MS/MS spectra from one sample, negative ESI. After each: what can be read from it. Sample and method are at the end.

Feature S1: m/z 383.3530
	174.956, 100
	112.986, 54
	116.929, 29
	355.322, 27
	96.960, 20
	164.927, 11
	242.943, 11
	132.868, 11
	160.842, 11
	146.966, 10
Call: Ion formula probably C24H47O3-. Some main peaks are unassigned, so the spectrum may be mixed.

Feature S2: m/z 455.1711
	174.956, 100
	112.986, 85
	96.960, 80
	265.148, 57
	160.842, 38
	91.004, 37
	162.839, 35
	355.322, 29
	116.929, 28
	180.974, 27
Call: Composition C25H27O8-; not identified further. A better scan would help confirm this. Some main peaks are unassigned, so the spectrum may be mixed.

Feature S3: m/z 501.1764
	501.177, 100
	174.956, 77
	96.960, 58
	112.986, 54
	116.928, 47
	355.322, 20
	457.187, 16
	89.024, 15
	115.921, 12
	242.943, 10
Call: Composition C26H29O10-; not identified further. A better scan would help confirm this. Some main peaks are unassigned, so the spectrum may be mixed.

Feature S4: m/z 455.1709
	367.192, 100 [C23H27O4- (loss of C2O4)]
	455.172, 78 [precursor]
	411.182, 68 [C24H27O6- (loss of CO2)]
Call: [M-H]- of C25H28O8; best candidate, uncertain: Dehydroaustinol, C=C1C2(C=CC(=O)OC2(C)C)CCC2(C)C13OC14C(=O)OC(C)(C(=C)C12C(=O)OC4C)C3O. Likely class: Furopyrans. A better scan would help confirm this. Confidence 0.53.
Candidates for C25H28O8 [M-H]-, with the chance of each: Dehydroaustinol, C=C1C2(C=CC(=O)OC2(C)C)CCC2(C)C13OC14C(=O)OC(C)(C(=C)C12C(=O)OC4C)C3O 0.53; Brasilianoid I, C=C1C2(C)OC(=O)C3(O)C(C)OC(=O)C13C1(C)CCC3(C=CC(=O)OC3(C)C)C(C)=C1C2=O 0.09; something else 0.38
